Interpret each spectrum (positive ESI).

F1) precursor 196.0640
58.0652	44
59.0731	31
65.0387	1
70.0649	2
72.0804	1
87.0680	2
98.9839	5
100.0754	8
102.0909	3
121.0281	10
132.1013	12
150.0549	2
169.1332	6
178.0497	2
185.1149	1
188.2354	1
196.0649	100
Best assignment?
Small ions: 102.0909 C5H12NO+, 100.0754 C5H10NO+, 70.0649 C4H8N+, 58.0652 C3H8N+. Observed at 11.5 min.

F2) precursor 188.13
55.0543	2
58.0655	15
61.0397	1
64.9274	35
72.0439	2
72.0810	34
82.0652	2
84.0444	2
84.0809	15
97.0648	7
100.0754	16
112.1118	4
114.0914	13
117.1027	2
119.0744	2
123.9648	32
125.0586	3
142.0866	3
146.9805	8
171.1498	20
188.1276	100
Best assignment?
Small ions: 142.0866 C7H12NO2+, 114.0914 C6H12NO+, 112.1118 C7H14N+, 97.0648 C6H9O+, 84.0809 C5H10N+, 84.0444 C4H6NO+, 82.0652 C5H8N+, 72.0810 C4H10N+, 58.0655 C3H8N+. Often a marker: 84.0809 (lysine or pipecolate immonium); isomers are possible. Observed at 11.5 min.

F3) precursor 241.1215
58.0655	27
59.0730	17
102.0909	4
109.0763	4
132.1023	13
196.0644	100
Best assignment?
Small ions: 132.1023 C6H14NO2+, 58.0655 C3H8N+. Observed at 11.5 min.

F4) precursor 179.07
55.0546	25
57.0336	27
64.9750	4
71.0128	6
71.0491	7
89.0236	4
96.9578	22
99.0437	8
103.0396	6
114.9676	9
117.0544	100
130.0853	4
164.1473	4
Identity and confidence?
Small ions: 99.0437 C5H7O2+, 71.0491 C4H7O+, 71.0128 C3H3O2+, 57.0336 C3H5O+, 55.0546 C4H7+. Observed at 11.7 min.

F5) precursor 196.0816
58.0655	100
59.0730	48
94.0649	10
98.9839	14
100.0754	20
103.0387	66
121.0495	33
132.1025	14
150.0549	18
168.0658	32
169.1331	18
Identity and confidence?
Small ions: 121.0495 C4H9O4+, 103.0387 C4H7O3+, 58.0655 C3H8N+. Observed at 11.8 min.

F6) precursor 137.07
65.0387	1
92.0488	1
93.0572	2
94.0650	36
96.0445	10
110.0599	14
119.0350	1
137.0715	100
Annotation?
Small ions: 110.0599 C6H8NO+, 96.0445 C5H6NO+, 94.0650 C6H8N+. Observed at 11.8 min.

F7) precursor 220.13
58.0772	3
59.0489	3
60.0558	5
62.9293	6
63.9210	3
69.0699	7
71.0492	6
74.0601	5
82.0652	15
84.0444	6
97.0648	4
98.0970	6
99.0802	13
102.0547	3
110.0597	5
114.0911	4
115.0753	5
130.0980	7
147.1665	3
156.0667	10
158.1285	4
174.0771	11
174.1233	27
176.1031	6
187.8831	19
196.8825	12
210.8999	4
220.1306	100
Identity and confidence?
Small ions: 174.1233 C7H16N3O2+, 174.0771 C8H8N5+, 158.1285 C7H16N3O+, 115.0753 C6H11O2+, 114.0911 C6H12NO+, 110.0597 C6H8NO+, 102.0547 C4H8NO2+, 99.0802 C6H11O+, 98.0970 C6H12N+, 97.0648 C6H9O+, 84.0444 C4H6NO+, 82.0652 C5H8N+, 74.0601 C3H8NO+, 71.0492 C4H7O+, 69.0699 C5H9+, 59.0489 C3H7O+. Often a marker: 84.0444 (glutamate or glutamine fragment); isomers are possible. Observed at 11.9 min.

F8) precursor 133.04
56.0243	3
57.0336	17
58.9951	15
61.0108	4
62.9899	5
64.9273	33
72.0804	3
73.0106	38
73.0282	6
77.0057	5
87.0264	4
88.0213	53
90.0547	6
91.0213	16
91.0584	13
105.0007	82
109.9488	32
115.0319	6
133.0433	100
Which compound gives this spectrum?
Small ions: 57.0336 C3H5O+. Observed at 11.9 min.

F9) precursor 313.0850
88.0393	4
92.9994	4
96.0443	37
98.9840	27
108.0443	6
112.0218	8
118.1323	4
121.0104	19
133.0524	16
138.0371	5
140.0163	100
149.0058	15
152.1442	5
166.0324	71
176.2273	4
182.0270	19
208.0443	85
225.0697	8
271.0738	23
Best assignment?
Small ions: 108.0443 C6H6NO+, 96.0443 C5H6NO+. Observed at 12.9 min.

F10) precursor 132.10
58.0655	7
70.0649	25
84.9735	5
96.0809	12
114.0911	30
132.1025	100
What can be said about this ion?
Small ions: 114.0911 C6H12NO+, 70.0649 C4H8N+, 58.0655 C3H8N+. Often a marker: 70.0649 (proline immonium); isomers are possible. Observed at 14.0 min.

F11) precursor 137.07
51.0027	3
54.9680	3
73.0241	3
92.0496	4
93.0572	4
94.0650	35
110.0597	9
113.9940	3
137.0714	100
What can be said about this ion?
Small ions: 110.0597 C6H8NO+, 94.0650 C6H8N+, 92.0496 C6H6N+. Observed at 14.1 min.

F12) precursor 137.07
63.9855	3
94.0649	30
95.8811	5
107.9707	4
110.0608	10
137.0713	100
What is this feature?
Small ions: 94.0649 C6H8N+. Observed at 14.7 min.

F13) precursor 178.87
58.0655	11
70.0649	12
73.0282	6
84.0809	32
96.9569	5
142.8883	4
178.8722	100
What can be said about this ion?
Unassigned. Observed at 15.8 min.

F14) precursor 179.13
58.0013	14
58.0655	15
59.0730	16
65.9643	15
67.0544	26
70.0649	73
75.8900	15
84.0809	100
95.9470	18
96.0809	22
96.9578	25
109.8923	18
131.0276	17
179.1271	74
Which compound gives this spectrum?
Small ions: 96.0809 C6H10N+, 84.0809 C5H10N+, 70.0649 C4H8N+, 58.0655 C3H8N+. Often a marker: 84.0809 (lysine or pipecolate immonium), 70.0649 (proline immonium); isomers are possible. Observed at 15.8 min.

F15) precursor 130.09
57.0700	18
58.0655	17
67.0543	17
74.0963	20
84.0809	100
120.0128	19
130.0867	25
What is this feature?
Not annotated. Observed at 16.6 min.

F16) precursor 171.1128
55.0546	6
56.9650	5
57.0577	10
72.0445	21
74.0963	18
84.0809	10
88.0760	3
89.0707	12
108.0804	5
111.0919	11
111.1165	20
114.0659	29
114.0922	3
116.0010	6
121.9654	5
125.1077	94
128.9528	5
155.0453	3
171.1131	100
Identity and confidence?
Small ions: 125.1077 C7H13N2+, 114.0659 C4H8N3O+, 111.0919 C6H11N2+, 108.0804 C7H10N+, 89.0707 C3H9N2O+, 84.0809 C5H10N+, 74.0963 C4H12N+, 72.0445 C3H6NO+, 55.0546 C4H7+. Observed at 20.6 min.

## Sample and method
Organism: Homo sapiens
MS platform: Q Exactive
Preparation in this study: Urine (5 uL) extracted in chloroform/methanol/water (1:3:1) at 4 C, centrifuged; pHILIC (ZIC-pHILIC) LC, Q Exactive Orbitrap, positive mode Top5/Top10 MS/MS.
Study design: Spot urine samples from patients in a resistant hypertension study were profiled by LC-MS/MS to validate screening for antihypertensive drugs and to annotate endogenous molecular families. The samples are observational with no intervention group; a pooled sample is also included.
Run details: material: urine; method: pHILIC, Q Exactive, positive mode MS/MS; clinical group: resistant hypertension patients; extract: chloroform/methanol/water (1:3:1); smoking: NonSmoker
Title: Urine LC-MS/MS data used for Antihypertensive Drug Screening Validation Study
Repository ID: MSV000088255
